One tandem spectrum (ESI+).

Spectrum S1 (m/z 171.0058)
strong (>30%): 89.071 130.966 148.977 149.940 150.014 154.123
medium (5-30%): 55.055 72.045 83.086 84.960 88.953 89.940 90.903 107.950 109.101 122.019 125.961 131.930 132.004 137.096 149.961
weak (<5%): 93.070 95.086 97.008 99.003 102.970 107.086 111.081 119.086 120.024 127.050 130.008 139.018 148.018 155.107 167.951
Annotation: Likely inorganic or metal-containing ion. A better scan would help confirm this. It comes off at 0.6 min.

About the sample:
Instrument: Q Exactive
Method: C18 RP UHPLC positive, Q Exactive
Run type: blank
Data set: Neurogerm Core buffer-stored samples.
